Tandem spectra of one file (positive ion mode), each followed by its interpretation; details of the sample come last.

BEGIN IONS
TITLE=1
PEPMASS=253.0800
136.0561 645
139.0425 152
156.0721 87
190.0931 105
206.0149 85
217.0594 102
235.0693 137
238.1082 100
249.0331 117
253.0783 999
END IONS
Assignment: Precursor loses H2O to 235.0693, 2 H2O to 217.0594. RT = 26 s

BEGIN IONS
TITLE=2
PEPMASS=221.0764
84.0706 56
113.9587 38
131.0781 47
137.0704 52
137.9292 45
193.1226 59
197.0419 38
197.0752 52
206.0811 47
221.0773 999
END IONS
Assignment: Composition C10H14NaO4+; not identified further. This ion alone may not settle the call. RT = 139 s

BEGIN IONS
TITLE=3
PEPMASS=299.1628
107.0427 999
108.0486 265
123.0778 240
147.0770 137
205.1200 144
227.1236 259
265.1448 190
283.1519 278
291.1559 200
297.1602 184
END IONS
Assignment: Composition C19H23O3+; not identified further. A better scan would help confirm this. Some main peaks are unassigned, so the spectrum may be mixed. RT = 180 s

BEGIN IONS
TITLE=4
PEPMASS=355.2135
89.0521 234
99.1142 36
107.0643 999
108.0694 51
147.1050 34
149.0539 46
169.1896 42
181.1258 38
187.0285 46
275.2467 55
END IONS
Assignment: Tentative composition C16H35O6S+. A better scan would help confirm this. Some main peaks are unassigned, so the spectrum may be mixed. RT = 268 s

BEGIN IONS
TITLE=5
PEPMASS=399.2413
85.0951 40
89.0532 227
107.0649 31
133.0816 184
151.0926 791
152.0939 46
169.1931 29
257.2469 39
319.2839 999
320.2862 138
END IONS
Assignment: Tentative composition C18H39O7S+. This ion alone may not settle the call. Some main peaks are unassigned, so the spectrum may be mixed. RT = 272 s

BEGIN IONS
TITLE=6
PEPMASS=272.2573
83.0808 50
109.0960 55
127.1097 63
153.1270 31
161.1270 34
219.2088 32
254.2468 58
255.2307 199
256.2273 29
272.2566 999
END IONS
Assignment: Ion C16H34NO2+, likely [M+H]+ of C16H33NO2; structure open. Estimated probability 0.84. RT = 273 s.
Fragment ions: 272.2566: C16H34NO2+ (precursor) | 256.2273: C15H30NO2+ loss of CH4 | 255.2307: C16H31O2+ loss of NH3 | 254.2468: C16H32NO+ loss of H2O | 219.2088: C16H27+ loss of 2 H2O + NH3 | 127.1097: C8H15O+
Structure candidates for C16H33NO2 [M+H]+, most likely first: Myristoyl Ethanolamide, CCCCCCCCCCCCCC(=O)NCCO (0.20) | other (0.80)

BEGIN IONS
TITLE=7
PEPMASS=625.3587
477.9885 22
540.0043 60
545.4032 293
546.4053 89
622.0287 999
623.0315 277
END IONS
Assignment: Tentative composition C40H49O6+. This spectrum alone may not be enough to confirm it. Some main peaks are unassigned, so the spectrum may be mixed. RT = 323 s

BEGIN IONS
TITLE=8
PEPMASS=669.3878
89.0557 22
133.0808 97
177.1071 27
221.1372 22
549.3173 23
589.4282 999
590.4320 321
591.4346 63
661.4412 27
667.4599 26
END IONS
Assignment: [M+Na]+ of C30H62O12S; a weak lead is CCCCCCCCCCCCCCOCCOCCOCCOCCOCCOCCOCCOCCOS(=O)(=O)O or something close to it. Estimated probability 0.58. RT = 325 s.
Fragment ions: 589.4282: C30H62NaO9+ loss of SO3
Structure candidates for C30H62O12S [M+Na]+, most likely first: CCCCCCCCCCCCCCOCCOCCOCCOCCOCCOCCOCCOCCOS(=O)(=O)O (0.58) | other (0.42)

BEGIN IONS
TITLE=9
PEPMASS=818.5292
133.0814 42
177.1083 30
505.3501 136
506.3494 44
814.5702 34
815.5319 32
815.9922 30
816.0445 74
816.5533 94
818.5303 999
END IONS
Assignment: Unassigned. RT = 344 s

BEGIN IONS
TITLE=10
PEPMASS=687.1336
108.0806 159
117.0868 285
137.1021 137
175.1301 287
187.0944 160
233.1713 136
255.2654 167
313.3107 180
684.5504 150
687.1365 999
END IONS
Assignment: Low-mass fragments fit 108.0806 C7H10N+. RT = 378 s

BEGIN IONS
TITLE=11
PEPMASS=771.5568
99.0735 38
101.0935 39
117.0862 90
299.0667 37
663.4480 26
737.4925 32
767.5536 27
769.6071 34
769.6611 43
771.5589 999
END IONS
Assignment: No annotation. RT = 386 s

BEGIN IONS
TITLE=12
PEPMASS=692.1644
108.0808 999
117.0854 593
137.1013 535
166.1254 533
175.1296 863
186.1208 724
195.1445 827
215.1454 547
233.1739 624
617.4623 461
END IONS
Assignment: Low-mass fragments fit 108.0808 C7H10N+. RT = 408 s

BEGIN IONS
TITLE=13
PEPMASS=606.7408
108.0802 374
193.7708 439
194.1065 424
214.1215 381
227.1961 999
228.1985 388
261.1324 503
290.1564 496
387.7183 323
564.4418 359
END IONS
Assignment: Not annotated. RT = 417 s

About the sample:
Source: Homo sapiens
Acquired on: maXis
Material: skin
Clinical group: healthy
Dataset: DrugMetabolism
Tags: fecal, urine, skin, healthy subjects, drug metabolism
